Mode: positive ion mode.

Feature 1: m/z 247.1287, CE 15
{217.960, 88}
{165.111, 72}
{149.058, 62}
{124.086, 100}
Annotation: Ion formula probably C10H19N2O5+. The call may need more than this one scan. Much of the strong signal is not assigned to this ion. The spectrum may be mixed. RT = 12.8 min

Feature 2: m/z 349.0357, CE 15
{267.028, 65} C11H8KN4O2+ loss of CH6O2S
{263.059, 33} C11H11N4O2S+ loss of CH3KO2
{257.062, 100}
{167.040, 33} C6H7N4S+
{153.023, 35}
{144.924, 44}
Annotation: Composition C12H14KN4O4S+; not identified further. Another ion of the same compound would help confirm this. RT = 12.4 min

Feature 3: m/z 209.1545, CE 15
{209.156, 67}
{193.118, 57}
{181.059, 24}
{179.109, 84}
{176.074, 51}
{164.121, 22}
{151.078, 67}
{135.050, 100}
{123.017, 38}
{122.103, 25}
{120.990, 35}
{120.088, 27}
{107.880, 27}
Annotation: Ion formula probably C13H21O2+. This scan alone may not settle the call. Much of the strong signal is not assigned to this ion. The spectrum may be mixed. RT = 12.6 min

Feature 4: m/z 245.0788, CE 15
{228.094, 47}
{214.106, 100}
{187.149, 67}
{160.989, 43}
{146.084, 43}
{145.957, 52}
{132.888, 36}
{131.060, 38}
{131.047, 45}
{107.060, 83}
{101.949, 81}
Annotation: Ion formula probably C12H14NaO4+. This scan alone may not settle the call. Much of the strong signal is not assigned to this ion. The spectrum may be mixed. RT = 12.6 min

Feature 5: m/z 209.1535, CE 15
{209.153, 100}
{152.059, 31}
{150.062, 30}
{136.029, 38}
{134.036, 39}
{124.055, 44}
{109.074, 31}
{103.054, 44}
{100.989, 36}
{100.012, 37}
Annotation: Ion formula probably C13H21O2+. This scan alone may not settle the call. Much of the strong signal is not assigned to this ion. RT = 11.8 min

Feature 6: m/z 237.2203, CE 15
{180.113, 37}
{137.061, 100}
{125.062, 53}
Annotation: Ion formula probably C16H29O+. This scan alone may not settle the call. Much of the strong signal is not assigned to this ion. The spectrum may be mixed. RT = 12.5 min

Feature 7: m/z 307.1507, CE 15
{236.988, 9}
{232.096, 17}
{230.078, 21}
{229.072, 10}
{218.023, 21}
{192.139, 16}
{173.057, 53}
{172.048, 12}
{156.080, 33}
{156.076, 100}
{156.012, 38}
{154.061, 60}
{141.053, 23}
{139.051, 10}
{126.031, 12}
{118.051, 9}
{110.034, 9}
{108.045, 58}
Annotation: Not annotated. The spectrum may be mixed. RT = 12.5 min

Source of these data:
MS platform: Waters SYNAPT G2-S
